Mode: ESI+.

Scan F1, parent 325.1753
325.175 9999 <precursor>; 225.122 5165 <C11H17N2O3+>; 207.114 2451 <C11H15N2O2+>; 181.096 1908 <C9H13N2O2+>; 163.089 1847;
136.036 1595; 307.167 1344 <C16H23N2O4+ loss of H2O>; 177.103 1290 <C10H13N2O+>; 129.103 1277 <C6H13N2O+>; 128.073 1188
What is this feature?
Likely formula C16H24N2O5 ([M+H]+, ion C16H25N2O5+). A better scan would help confirm this. Retention 183 s.

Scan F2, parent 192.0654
146.060 9999 <C9H8NO+ loss of CH2O2>; 128.050 7821 <C9H6N+ loss of CH2O2 + H2O>; 132.044 2129 <C8H6NO+ from *C1C(O)=Nc2ccccc21>; 147.063 1343; 129.051 762;
118.065 468 <C8H8N+ loss of C2H2O3>; 104.049 263; 101.039 225; 133.048 215; 117.056 186
Identity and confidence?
[M+H]+ of C10H9NO3, probably (2-oxo-2,3-dihydro-1H-indol-3-yl)acetic acid, O=C(O)CC1C(O)=Nc2ccccc21. Class: Indoles and derivatives. A better scan would help confirm this. Retention 181 s.
Structure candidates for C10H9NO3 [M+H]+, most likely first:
(2-oxo-2,3-dihydro-1H-indol-3-yl)acetic acid, O=C(O)CC1C(O)=Nc2ccccc21: 75%
other: 25%

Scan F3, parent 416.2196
273.124 9999; 255.114 2302 <C15H15N2O2+>; 274.126 1382; 256.114 431 <C19H14N+>; 416.219 402 <precursor>;
126.091 281; 227.118 210; 213.103 169; 275.124 151
What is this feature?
Ion formula probably C22H30N3O5+. Retention 239 s.

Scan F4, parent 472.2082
317.113 9999 <C16H17N2O5+>; 299.103 7270 <C16H15N2O4+>; 318.116 1925; 300.104 1172; 335.125 1158;
192.065 1135 <C10H10NO3+>; 138.091 795 <C8H12NO+>; 124.076 538 <C7H10NO+>; 174.055 519 <C10H8NO2+>; 281.092 506 <C16H13N2O3+>
Annotation?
Ion formula probably C24H30N3O7+. Retention 234 s.

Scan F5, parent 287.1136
172.087 9999 <C10H10N3+>; 243.088 7509 <C12H11N4O2+ loss of C2H4O>; 287.113 5820 <precursor>; 173.106 4924 <C11H13N2+>; 198.066 3286 <C11H8N3O+ loss of C3H7NO2>;
216.077 2971 <C11H10N3O2+ loss of C3H5NO>; 244.105 2605 <C13H14N3O2+ loss of HNCO>; 216.112 1736 <C12H14N3O+ loss of C2HNO2>; 200.081 1468 <C11H10N3O+ loss of C3H5NO2>; 198.101 1352 <C12H12N3+ loss of C2H3NO3>
Best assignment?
[M+H]+ of C14H14N4O3, probably 10-(2-hydroxyethyl)-7,8-dimethylbenzo[g]pteridine-2,4-dione, Cc1cc2nc3c(=O)[nH]c(=O)nc-3n(CCO)c2cc1C. Class: Pteridines and derivatives. Retention 210 s.
Structure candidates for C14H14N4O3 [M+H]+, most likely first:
10-(2-hydroxyethyl)-7,8-dimethylbenzo[g]pteridine-2,4-dione, Cc1cc2nc3c(=O)[nH]c(=O)nc-3n(CCO)c2cc1C: 76%
other: 24%

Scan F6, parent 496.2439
408.144 9999 <C23H22NO6+ loss of C4H12N2>; 496.244 9784 <precursor>; 175.038 4582 <C10H7O3+>; 409.147 2815; 149.059 2127 <C9H9O2+>;
351.086 1910 <C20H15O6+>; 325.106 1472 <C19H17O5+>; 309.075 1205 <C18H13O5+>; 479.220 1066 <C27H31N2O6+ loss of NH3>; 283.098 967 <C17H15O4+>
Annotation?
Likely formula C27H33N3O6 ([M+H]+, ion C27H34N3O6+). A better scan would help confirm this. Retention 224 s.
Structure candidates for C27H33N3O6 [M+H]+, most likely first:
COc1ccc2cc1Oc1cc(cc(OC)c1O)C=CC(=O)NCCCCNCCCNC(=O)C=C2: 6%
COc1cc2ccc1Oc1cc(cc(OC)c1O)C=CC(=O)NCCCCNCCCNC(=O)C=C2 (in silico): 4%
COc1c2ccc(c1OC)Oc1cc(ccc1O)C=CC(=O)NCCCNCCCCNC(=O)C=C2: 3%
other: 87%

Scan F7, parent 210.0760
136.039 9999 <C7H6NO2+ loss of C3H6O2>; 108.044 6308 <C6H6NO+>; 192.065 3593 <C10H10NO3+ loss of H2O>; 137.043 1058; 110.060 637 <C6H8NO+>;
164.071 603 <C9H10NO2+ loss of CH2O2>; 193.067 565; 109.047 492; 109.026 406; 210.075 330 <precursor>
Best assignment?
[M+H]+ of C10H11NO4, probably 2-hydroxy-5-(propanoylamino)benzoic acid, CCC(=O)Nc1ccc(O)c(C(=O)O)c1. Class: Benzene and substituted derivatives. Retention 183 s.
Structure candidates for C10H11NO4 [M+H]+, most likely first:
2-hydroxy-5-(propanoylamino)benzoic acid, CCC(=O)Nc1ccc(O)c(C(=O)O)c1: 79%
other: 21%

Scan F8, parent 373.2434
197.127 9999 <C10H17N2O2+>; 196.143 8197 <C10H18N3O+>; 215.138 4680 <C10H19N2O3+>; 141.066 3222 <C6H9N2O2+>; 214.155 2856 <C10H20N3O2+>;
152.106 2514 <C9H14NO+>; 132.100 2019; 129.066 1700 <C5H9N2O2+>; 169.133 1700 <C9H17N2O+>; 203.080 1659 <C11H11N2O2+>
Best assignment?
Likely formula C17H32N4O5 ([M+H]+, ion C17H33N4O5+). Retention 206 s.

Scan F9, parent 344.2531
185.164 9999 <C10H21N2O+>; 329.059 3415; 146.026 2815; 231.169 2362 <C11H23N2O3+>; 186.162 2173;
146.060 1909 <C9H8NO+>; 245.186 1761 <C12H25N2O3+ loss of C5H9NO>; 213.157 1572 <C11H21N2O2+>; 268.062 1539; 311.108 1399
What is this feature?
Ion formula probably C17H34N3O4+. A better scan would help confirm this. Retention 225 s.
Structure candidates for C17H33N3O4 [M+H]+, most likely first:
Val-Ile-Ile, CCC(C)C(NC(=O)C(NC(=O)C(N)C(C)C)C(C)CC)C(=O)O: 17%
Val-Leu-Ile, CCC(C)C(NC(=O)C(CC(C)C)NC(=O)C(N)C(C)C)C(=O)O: 13%
Val-Ile-Leu, CCC(C)C(NC(=O)C(N)C(C)C)C(=O)NC(CC(C)C)C(=O)O: 5%
other: 65%

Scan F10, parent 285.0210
108.045 9999 <C6H6NO+>; 156.011 9472 <C6H6NO2S+>; 172.086 3252 <C10H10N3+>; 243.087 2729; 173.106 2239;
92.049 1896 <C6H6N+>; 130.016 1321 <C4H5ClN3+>; 198.065 1054; 216.076 944; 244.104 922
What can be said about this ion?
Likely Sulfaclozine, Nc1ccc(S(=O)(=O)Nc2cncc(Cl)n2)cc1 or a close isomer (C10H9ClN4O2S, [M+H]+). Class: Benzene and substituted derivatives. Retention 215 s.
Structure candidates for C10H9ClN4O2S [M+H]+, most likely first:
Sulfaclozine, Nc1ccc(S(=O)(=O)Nc2cncc(Cl)n2)cc1: 35%
Sulfachloropyridazine, Nc1ccc(S(=O)(=O)Nc2ccc(Cl)nn2)cc1: 19%
sulfachlorpyrazine, Nc1ccc(S(=O)(=O)Nc2cnc(Cl)cn2)cc1: 4%
other: 42%

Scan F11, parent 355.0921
319.071 9999 <C18H11N2O4+ loss of 2 H2O>; 337.081 5488 <C18H13N2O5+ loss of H2O>; 320.074 2137; 338.084 928; 355.092 751 <precursor>;
275.081 623 <C17H11N2O2+ loss of CH4O4>; 291.074 364; 321.079 361; 263.081 332; 276.081 237
What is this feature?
Likely formula C18H14N2O6 ([M+H]+, ion C18H15N2O6+). Retention 219 s.
Structure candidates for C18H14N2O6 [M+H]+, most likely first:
pyrazolofluostatin B, CC1(O)c2[nH]nc3c(O)c4c(c(c23)C(O)C1O)C(=O)c1cccc(O)c1-4: 18%
other: 82%

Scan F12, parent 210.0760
136.039 9999 <C7H6NO2+ loss of C3H6O2>; 108.044 5600 <C6H6NO+>; 192.065 4004 <C10H10NO3+ loss of H2O>; 137.042 998; 109.047 853;
110.058 637 <C6H8NO+>; 164.069 618 <C9H10NO2+ loss of CH2O2>; 136.076 554 <C8H10NO+ loss of C2H2O3>; 193.067 549; 109.029 263
Identity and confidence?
[M+H]+ of C10H11NO4, probably 2-hydroxy-5-(propanoylamino)benzoic acid, CCC(=O)Nc1ccc(O)c(C(=O)O)c1. Class: Benzene and substituted derivatives. Retention 191 s.
Structure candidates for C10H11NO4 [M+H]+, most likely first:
2-hydroxy-5-(propanoylamino)benzoic acid, CCC(=O)Nc1ccc(O)c(C(=O)O)c1: 79%
other: 21%

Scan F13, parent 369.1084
333.087 9999 <C19H13N2O4+ loss of 2 H2O>; 351.098 6098 <C19H15N2O5+ loss of H2O>; 335.101 2187; 353.114 1987; 334.090 1929;
352.100 1350; 331.071 1214; 369.107 1110 <precursor>; 349.081 740; 289.095 690 <C18H13N2O2+ loss of CH4O4>
Best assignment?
Likely formula C19H16N2O6 ([M+H]+, ion C19H17N2O6+). Retention 236 s.

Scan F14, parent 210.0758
136.038 9999 <C7H6NO2+ loss of C3H6O2>; 108.044 5781 <C6H6NO+>; 192.065 4560 <C10H10NO3+ loss of H2O>; 137.042 1240; 164.070 1061 <C9H10NO2+ loss of CH2O2>;
109.049 723; 193.069 599; 110.060 477 <C6H8NO+>; 146.059 475 <C9H8NO+ loss of CH2O2 + H2O>; 107.053 310
Best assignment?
[M+H]+ of C10H11NO4, probably 2-hydroxy-5-(propanoylamino)benzoic acid, CCC(=O)Nc1ccc(O)c(C(=O)O)c1. Class: Benzene and substituted derivatives. Retention 180 s.
Structure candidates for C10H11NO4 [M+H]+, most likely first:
2-hydroxy-5-(propanoylamino)benzoic acid, CCC(=O)Nc1ccc(O)c(C(=O)O)c1: 77%
other: 23%

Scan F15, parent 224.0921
136.039 9999 <C7H6NO2+ loss of C4H8O2>; 108.046 4921 <C6H6NO+>; 206.082 4497 <C11H12NO3+ loss of H2O>; 207.085 1629; 110.061 1418 <C6H8NO+>;
137.042 956; 178.087 934 <C10H12NO2+ loss of CH2O2>; 154.048 771; 109.048 612; 118.038 476
Identity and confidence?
Likely formula C11H13NO4 ([M+H]+, ion C11H14NO4+). Class: Benzene and substituted derivatives. A better scan would help confirm this. Retention 240 s.
Structure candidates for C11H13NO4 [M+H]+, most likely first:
5-(butanoylamino)-2-hydroxybenzoic acid, CCCC(=O)Nc1ccc(O)c(C(=O)O)c1: 43%
2-hydroxy-5-(2-methylpropanoylamino)benzoic acid, CC(C)C(=O)Nc1ccc(O)c(C(=O)O)c1: 5%
other: 52%

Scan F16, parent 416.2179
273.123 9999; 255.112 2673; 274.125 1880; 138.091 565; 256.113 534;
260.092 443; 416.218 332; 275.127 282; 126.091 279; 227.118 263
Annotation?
Likely formula C20H31N3O5 ([M+Na]+, ion C20H31N3NaO5+). This ion alone may not settle the call. Retention 213 s.

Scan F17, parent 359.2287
321.087 9999; 200.138 6435 <C9H18N3O2+>; 339.097 6166; 155.118 5961 <C8H15N2O+>; 141.103 4218 <C7H13N2O+>;
201.123 3847 <C9H17N2O3+>; 183.111 2998; 277.096 2790; 322.091 2571; 166.088 2311
Best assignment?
Ion formula probably C16H31N4O5+. A better scan would help confirm this. Retention 202 s.

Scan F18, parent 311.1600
148.039 9999 <C8H6NO2+>; 311.159 5063 <precursor>; 166.050 4233 <C8H8NO3+>; 209.128 2439 <C11H17N2O2+>; 309.181 2068;
193.097 1940 <C10H13N2O2+>; 211.107 1719 <C10H15N2O3+>; 120.045 1531 <C7H6NO+>; 210.130 911; 293.151 898 <C15H21N2O4+ loss of H2O>
Best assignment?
Ion formula probably C15H23N2O5+. Retention 180 s.

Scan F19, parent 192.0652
146.060 9999 <C9H8NO+ loss of CH2O2>; 128.049 8202 <C9H6N+ loss of CH2O2 + H2O>; 132.044 2198 <C8H6NO+ loss of C2H4O2>; 147.063 1006; 129.051 900;
118.064 452 <C8H8N+ loss of C2H2O3>; 104.050 430 <C7H6N+ loss of C3H4O3>; 133.047 290; 101.039 274; 117.056 272
What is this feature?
Tentatively (2-oxo-2,3-dihydro-1H-indol-3-yl)acetic acid, O=C(O)CC1C(O)=Nc2ccccc21 or a related isomer (C10H9NO3, [M+H]+). A better scan would help confirm this. Retention 180 s.
Structure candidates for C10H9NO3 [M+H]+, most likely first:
(2-oxo-2,3-dihydro-1H-indol-3-yl)acetic acid, O=C(O)CC1C(O)=Nc2ccccc21: 47%
other: 53%

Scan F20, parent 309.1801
209.127 9999 <C11H17N2O2+>; 139.039 6879 <C7H7O3+>; 309.181 6381 <precursor>; 148.039 3420 <C8H6NO2+>; 129.100 3132;
121.077 2673 <C7H9N2+>; 120.081 2517 <C8H10N+>; 116.068 2280; 164.030 1965; 162.079 1887
Identity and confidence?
Ion formula probably C16H25N2O4+. Retention 187 s.
Structure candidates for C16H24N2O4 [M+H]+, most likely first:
CON(C)C(=O)C(Cc1ccccc1)NC(=O)OC(C)(C)C: 38%
CN(C)c1ccc(CC(NC(=O)OC(C)(C)C)C(=O)O)cc1: 5%
other: 57%

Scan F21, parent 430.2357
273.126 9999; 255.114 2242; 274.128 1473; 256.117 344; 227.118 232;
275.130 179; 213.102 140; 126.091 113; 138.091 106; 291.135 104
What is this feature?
Likely formula C23H31N3O5 ([M+H]+, ion C23H32N3O5+). Retention 240 s.

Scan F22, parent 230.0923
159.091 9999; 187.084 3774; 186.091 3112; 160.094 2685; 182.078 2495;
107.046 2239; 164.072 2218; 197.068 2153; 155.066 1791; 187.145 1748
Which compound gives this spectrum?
Ion formula C12H12N3O2+; adduct and structure open. This ion alone may not settle the call. Much of the strong signal is not assigned to this ion. Retention 235 s.

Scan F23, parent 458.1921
317.112 9999 <C16H17N2O5+>; 299.102 7743 <C16H15N2O4+>; 138.091 5805 <C8H12NO+>; 304.082 3838 <C15H14NO6+>; 286.070 2367 <C15H12NO5+>;
318.114 2131; 321.107 2131 <C15H17N2O6+>; 303.097 1832 <C15H15N2O5+>; 124.076 1803 <C7H10NO+>; 300.103 1693
What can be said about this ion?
Ion formula probably C23H28N3O7+. Retention 223 s.

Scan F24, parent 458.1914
317.112 9999 <C16H17N2O5+>; 299.102 9447 <C16H15N2O4+>; 138.091 3686 <C8H12NO+>; 304.081 1797 <C15H14NO6+>; 318.114 1774;
300.103 1423; 286.070 1163 <C15H12NO5+>; 321.108 980 <C15H17N2O6+>; 281.092 857 <C16H13N2O3+>; 303.096 797 <C15H15N2O5+>
Which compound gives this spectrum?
Ion formula probably C23H28N3O7+. Retention 226 s.

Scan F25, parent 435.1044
148.039 9999 <C8H6NO2+>; 166.050 9262 <C8H8NO3+>; 283.071 4626 <C15H11N2O4+>; 224.056 4462 <C10H10NO5+>; 371.087 2641 <C18H15N2O7+ loss of CH2O2 + H2O>;
188.034 1979 <C10H6NO3+>; 255.054 1182; 206.045 1089 <C10H8NO4+>; 149.043 1039; 348.124 920
Identity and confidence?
Likely formula C19H18N2O10 ([M+H]+, ion C19H19N2O10+). Retention 238 s.

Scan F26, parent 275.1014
229.096 9999 <C11H14N2NaO2+ loss of CH2O2>; 257.092 4221 <C12H14N2NaO3+ loss of H2O>; 230.101 1803; 184.076 1142 <C12H10NO+ loss of H6NNaO3>; 259.070 944 <C11H12N2NaO4+ loss of CH4>;
258.096 928; 275.103 906 <precursor>; 215.080 884 <C10H12N2NaO2+ loss of C2H4O2>; 216.085 760; 213.066 744
Best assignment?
Tentatively 3-ethyl-2,5-pyrazinedipropanoic acid, CCc1nc(CCC(=O)O)cnc1CCC(=O)O or a related isomer (C12H16N2O4, [M+Na]+). This ion alone may not settle the call. Retention 223 s.

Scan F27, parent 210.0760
136.039 9999 <C7H6NO2+ loss of C3H6O2>; 108.044 6264 <C6H6NO+>; 192.065 4021 <C10H10NO3+ loss of H2O>; 137.041 1225; 109.046 1095;
164.069 587 <C9H10NO2+ loss of CH2O2>; 193.068 496; 110.060 382; 210.073 361; 154.049 328
What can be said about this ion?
[M+H]+ of C10H11NO4, probably 2-hydroxy-5-(propanoylamino)benzoic acid, CCC(=O)Nc1ccc(O)c(C(=O)O)c1. Class: Benzene and substituted derivatives. Retention 189 s.
Structure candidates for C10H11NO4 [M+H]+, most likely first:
2-hydroxy-5-(propanoylamino)benzoic acid, CCC(=O)Nc1ccc(O)c(C(=O)O)c1: 79%
other: 21%

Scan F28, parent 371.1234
335.102 9999 <C19H15N2O4+ loss of 2 H2O>; 353.113 4130 <C19H17N2O5+ loss of H2O>; 336.105 1499; 138.090 1421 <C8H12NO+>; 229.134 1258;
214.107 1114; 354.115 1095; 265.060 798 <C15H9N2O3+>; 307.107 740 <C18H15N2O3+ loss of CH2O2 + H2O>; 291.112 691 <C18H15N2O2+ loss of CH4O4>
Annotation?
Ion formula C19H19N2O6+; adduct and structure open. A better scan would help confirm this. Retention 231 s.

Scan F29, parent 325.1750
325.174 9999 <precursor>; 181.097 4379 <C9H13N2O2+>; 225.123 2978 <C11H17N2O3+>; 163.086 2583 <C9H11N2O+>; 307.163 1693 <C16H23N2O4+ loss of H2O>;
129.103 1576 <C6H13N2O+>; 120.080 1443 <C8H10N+>; 207.111 1344 <C11H15N2O2+>; 126.055 1338 <C6H8NO2+>; 180.067 1274 <C9H10NO3+>
What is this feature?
Ion formula probably C16H25N2O5+. A better scan would help confirm this. Retention 184 s.

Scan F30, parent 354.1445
136.075 9999 <C8H10NO+>; 152.070 8935 <C8H10NO2+>; 130.066 6957 <C9H8N+>; 150.056 6157 <C8H8NO2+>; 321.088 5927;
249.099 4987; 159.112 3691; 163.086 3669 <C9H11N2O+>; 281.124 3635; 120.081 3564 <C8H10N+>
Which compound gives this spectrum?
Likely formula C19H19N3O4 ([M+H]+, ion C19H20N3O4+). A better scan would help confirm this. Retention 188 s.
Structure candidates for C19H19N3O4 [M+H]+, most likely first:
Cc1ncc(CO)c(C2NC(C(=O)O)Cc3c2[nH]c2ccccc32)c1O: 33%
Cc1ncc(CO)c(C=NC(Cc2c[nH]c3ccccc23)C(=O)O)c1O: 7%
other: 60%

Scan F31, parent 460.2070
317.112 9999 <C16H17N2O5+>; 299.102 9413 <C16H15N2O4+>; 318.115 1899; 300.104 1809; 138.091 1540 <C8H12NO+>;
281.091 803 <C16H13N2O3+>; 286.071 616 <C15H12NO5+>; 304.082 550 <C15H14NO6+>; 460.204 493 <precursor>; 321.106 395
What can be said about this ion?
Ion formula probably C23H30N3O7+. A better scan would help confirm this. Retention 227 s.

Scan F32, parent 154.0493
108.044 9999 <C6H6NO+ loss of CH2O2>; 136.039 5009 <C7H6NO2+ loss of H2O>; 128.049 1712; 129.056 1660; 109.047 1576;
132.043 1061; 104.047 1040; 137.040 924; 146.061 798; 154.045 767
Which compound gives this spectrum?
Likely formula C7H7NO3 ([M+H]+, ion C7H8NO3+). Retention 184 s.
Structure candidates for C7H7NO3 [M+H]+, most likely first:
3-Hydroxyanthranilic acid, Nc1c(O)cccc1C(=O)O: 6%
O=C1C=CC(CO)=CC1=NO: 4%
other: 90%

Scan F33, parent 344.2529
185.165 9999 <C10H21N2O+>; 329.059 4963; 245.184 2746 <C12H25N2O3+ loss of C5H9NO>; 186.168 2420; 120.079 2315 <C8H10N+>;
132.102 1918 <C6H14NO2+>; 329.114 1876; 199.182 1527 <C11H23N2O+>; 213.157 1503 <C11H21N2O2+>; 239.081 1413
Best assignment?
Ion formula probably C17H34N3O4+. A better scan would help confirm this. Retention 224 s.
Structure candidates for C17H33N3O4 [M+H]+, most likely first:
Val-Ile-Ile, CCC(C)C(NC(=O)C(NC(=O)C(N)C(C)C)C(C)CC)C(=O)O: 14%
Val-Ile-Leu, CCC(C)C(NC(=O)C(N)C(C)C)C(=O)NC(CC(C)C)C(=O)O: 8%
Ile-Val-Leu, CCC(C)C(N)C(=O)NC(C(=O)NC(CC(C)C)C(=O)O)C(C)C: 6%
Val-Leu-Ile, CCC(C)C(NC(=O)C(CC(C)C)NC(=O)C(N)C(C)C)C(=O)O: 5%
other: 67%

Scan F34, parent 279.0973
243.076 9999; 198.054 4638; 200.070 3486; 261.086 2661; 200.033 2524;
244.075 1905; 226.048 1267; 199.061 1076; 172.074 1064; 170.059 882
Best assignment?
Likely metal adduct ion. Retention 193 s.

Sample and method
Organism: Homo sapiens
Mass spectrometer: maXis
Study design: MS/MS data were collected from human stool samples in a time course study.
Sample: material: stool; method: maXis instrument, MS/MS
Dataset: Human Stool Study from Human Stool
